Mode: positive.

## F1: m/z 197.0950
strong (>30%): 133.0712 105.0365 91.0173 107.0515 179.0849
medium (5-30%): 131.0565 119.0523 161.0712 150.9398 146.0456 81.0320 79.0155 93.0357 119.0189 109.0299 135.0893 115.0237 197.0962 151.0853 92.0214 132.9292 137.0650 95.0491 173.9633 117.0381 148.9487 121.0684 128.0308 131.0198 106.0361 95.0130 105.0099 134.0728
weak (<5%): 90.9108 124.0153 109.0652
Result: Losses from the precursor: H2O to 179.0849. Fragments with one fitting formula: 95.0491 C6H7O+. No formula scored well. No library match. Retention time: 153 s.

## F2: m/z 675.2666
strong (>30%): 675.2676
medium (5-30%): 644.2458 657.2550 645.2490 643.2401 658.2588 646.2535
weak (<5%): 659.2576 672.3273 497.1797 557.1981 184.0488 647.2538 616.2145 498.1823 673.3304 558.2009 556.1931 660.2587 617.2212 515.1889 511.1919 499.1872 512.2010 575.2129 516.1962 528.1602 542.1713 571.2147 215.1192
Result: Losses from the precursor: H2O to 657.2550, CH4O to 643.2401. No formula scored well. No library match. Retention time: 181 s.

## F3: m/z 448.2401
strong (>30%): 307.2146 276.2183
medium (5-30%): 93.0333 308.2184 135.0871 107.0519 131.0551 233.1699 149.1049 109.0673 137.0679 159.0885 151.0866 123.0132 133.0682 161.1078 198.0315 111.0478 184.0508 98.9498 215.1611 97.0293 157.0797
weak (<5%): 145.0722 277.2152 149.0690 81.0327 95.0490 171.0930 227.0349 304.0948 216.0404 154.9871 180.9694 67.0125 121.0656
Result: Fragments with one fitting formula: 161.1078 C10H13N2+, 151.0866 C8H11N2O+, 93.0333 C6H5O+. No formula scored well. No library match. Retention time: 184 s.

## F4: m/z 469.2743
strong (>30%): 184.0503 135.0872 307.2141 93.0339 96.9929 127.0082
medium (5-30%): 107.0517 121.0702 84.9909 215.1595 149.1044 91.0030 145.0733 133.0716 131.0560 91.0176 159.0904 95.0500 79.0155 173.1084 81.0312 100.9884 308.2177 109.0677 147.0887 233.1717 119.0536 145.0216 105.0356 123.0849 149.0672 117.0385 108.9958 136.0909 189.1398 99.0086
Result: Fragments with one fitting formula: 93.0339 C6H5O+. No formula scored well. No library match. Retention time: 189 s.

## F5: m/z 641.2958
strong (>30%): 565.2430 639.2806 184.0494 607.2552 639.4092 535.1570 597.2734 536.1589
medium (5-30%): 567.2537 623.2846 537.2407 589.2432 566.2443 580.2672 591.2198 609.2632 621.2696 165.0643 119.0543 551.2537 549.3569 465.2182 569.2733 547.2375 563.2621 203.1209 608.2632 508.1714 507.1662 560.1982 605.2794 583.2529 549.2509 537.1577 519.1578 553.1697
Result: Losses from the precursor: H2O to 623.2846. No formula scored well. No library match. Retention time: 216 s.

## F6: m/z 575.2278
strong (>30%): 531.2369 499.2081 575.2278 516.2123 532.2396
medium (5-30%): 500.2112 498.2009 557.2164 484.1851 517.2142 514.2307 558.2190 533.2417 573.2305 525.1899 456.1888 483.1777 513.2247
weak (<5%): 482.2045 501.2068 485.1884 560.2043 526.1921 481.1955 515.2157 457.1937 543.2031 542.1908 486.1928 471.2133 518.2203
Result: Losses from the precursor: H2O to 557.2164, CO2 to 531.2369. No formula scored well. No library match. Retention time: 217 s.

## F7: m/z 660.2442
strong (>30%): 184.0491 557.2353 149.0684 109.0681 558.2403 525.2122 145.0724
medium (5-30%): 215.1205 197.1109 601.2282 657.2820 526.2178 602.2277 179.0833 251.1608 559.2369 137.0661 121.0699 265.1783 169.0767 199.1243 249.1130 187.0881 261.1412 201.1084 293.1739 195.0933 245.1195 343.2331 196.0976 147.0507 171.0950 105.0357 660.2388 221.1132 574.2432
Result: Losses from the precursor: C3H2O3 to 574.2432. No formula scored well. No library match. Retention time: 219 s.

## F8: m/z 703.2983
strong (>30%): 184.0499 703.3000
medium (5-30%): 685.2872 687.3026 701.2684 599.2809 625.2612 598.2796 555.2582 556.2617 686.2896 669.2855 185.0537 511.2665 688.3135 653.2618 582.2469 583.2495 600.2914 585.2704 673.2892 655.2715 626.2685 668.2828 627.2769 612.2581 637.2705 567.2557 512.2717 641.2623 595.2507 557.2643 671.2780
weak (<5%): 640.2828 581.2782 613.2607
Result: Ion formula probably C37H43N4O10+. Retention time: 223 s.
Possible structures for C37H42N4O10 [M+H]+ (probability): CCC1c2cc3[nH]c(c(C(=O)C(=O)OC)c4nc(cc5[nH]c(cc(n2)C1C)c(C(C)=O)c5C)C(C)(O)C4(O)CCC(=O)OC)c(C(=O)OC)c3C: 0.12; CCC1(O)c2cc3[nH]c(c(C(=O)C(=O)OC)c4nc(cc5[nH]c(cc(n2)C1(C)O)c(C(C)=O)c5C)C(C)C4CCC(=O)OC)c(C(=O)OC)c3C: 0.08; none of these: 0.80
Peaks: m/z 184.0499 C10H6N3O+; m/z 557.2643 C33H37N2O6+; m/z 598.2796 C36H40NO7+; m/z 612.2581 C36H38NO8+ loss of CH5N3O2; m/z 625.2612 C32H39N3O10+•; m/z 653.2618 C36H37N4O8+ loss of CH6O2; m/z 685.2872 C37H41N4O9+ loss of H2O; m/z 703.3000 precursor

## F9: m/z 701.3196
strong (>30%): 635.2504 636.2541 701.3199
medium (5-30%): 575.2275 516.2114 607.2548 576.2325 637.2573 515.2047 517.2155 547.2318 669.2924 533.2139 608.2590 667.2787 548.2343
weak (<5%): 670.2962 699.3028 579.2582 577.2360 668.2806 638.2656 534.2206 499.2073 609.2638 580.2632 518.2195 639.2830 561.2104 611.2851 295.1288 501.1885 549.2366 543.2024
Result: No formula scored well. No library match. Retention time: 235 s.

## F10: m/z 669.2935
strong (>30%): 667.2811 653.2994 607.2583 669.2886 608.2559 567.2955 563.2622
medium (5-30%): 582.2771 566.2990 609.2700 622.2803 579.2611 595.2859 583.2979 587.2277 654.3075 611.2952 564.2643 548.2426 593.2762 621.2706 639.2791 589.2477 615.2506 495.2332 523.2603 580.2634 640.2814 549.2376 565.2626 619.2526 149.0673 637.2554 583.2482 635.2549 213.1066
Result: Losses from the precursor: C2H4O2 to 609.2700. No formula scored well. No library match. Retention time: 236 s.

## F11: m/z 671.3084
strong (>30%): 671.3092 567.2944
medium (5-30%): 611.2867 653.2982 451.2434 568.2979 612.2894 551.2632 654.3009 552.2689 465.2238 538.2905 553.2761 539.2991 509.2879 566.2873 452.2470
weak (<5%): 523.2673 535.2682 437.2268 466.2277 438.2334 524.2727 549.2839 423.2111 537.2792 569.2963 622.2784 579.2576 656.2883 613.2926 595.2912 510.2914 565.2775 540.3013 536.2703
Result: Ion formula probably C37H43N4O8+. Another ion of the same compound would help confirm this. Retention time: 238 s.
Peaks: m/z 423.2111 C21H31N2O7+; m/z 438.2334 C34H30+•; m/z 465.2238 C23H33N2O8+; m/z 466.2277 C35H30O+•; m/z 509.2879 C29H39N3O5+•; m/z 535.2682 C32H39O7+; m/z 549.2839 C33H41O7+; m/z 551.2632 C32H39O8+; m/z 552.2689 C30H38N3O7+; m/z 595.2912 C35H39N4O5+ loss of C2H4O3; m/z 611.2867 C35H39N4O6+ loss of C2H4O2; m/z 653.2982 C37H41N4O7+ loss of H2O; m/z 671.3092 precursor

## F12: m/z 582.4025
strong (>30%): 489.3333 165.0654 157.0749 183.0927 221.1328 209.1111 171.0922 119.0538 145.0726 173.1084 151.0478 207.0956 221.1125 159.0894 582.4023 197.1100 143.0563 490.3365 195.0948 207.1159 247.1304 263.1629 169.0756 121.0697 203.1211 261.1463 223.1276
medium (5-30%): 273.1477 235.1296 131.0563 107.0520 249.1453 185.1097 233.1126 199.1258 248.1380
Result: Fragments with one fitting formula: 171.0922 C11H11N2+, 165.0654 C8H9N2O2+. No formula scored well. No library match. Retention time: 245 s.

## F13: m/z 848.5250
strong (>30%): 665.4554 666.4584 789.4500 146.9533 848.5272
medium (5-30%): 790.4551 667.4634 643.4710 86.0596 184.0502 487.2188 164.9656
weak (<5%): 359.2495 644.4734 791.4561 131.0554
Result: Losses from the precursor: C3H9N to 789.4500. Fragments with one fitting formula: 86.0596 C4H8NO+. No formula scored well. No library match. Retention time: 264 s.

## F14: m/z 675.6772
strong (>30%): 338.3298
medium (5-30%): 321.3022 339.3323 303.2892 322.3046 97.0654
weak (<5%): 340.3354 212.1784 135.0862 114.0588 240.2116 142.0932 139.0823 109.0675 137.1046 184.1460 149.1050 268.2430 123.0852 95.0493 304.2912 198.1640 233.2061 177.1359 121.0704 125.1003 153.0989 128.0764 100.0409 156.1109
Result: Candidate ion formulas, none certain: C44H87N2O2+ (score 0.13, explains 33%). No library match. Retention time: 266 s.

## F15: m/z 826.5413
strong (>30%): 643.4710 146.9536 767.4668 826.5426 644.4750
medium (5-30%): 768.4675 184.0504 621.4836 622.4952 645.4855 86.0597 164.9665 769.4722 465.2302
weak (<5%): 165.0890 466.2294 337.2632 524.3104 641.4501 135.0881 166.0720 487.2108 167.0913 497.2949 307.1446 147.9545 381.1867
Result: Losses from the precursor: C3H9N to 767.4668. Fragments with one fitting formula: 86.0597 C4H8NO+. No formula scored well. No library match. Retention time: 312 s.

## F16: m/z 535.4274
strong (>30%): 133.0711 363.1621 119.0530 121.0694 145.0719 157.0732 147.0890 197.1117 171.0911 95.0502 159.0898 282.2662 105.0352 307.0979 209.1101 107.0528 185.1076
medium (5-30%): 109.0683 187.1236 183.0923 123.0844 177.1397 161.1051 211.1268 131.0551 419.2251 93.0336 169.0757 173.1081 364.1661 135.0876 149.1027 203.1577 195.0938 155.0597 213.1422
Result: Fragments with one fitting formula: 171.0911 C11H11N2+, 93.0336 C6H5O+. No formula scored well. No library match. Retention time: 350 s.

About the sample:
Sample origin: Pseudo-nitzschia multistriata
Acquired on: impact HD
Sample metadata: material: cells (endometabolome)
Project: Pseudo-nitzschia multistriata
Repository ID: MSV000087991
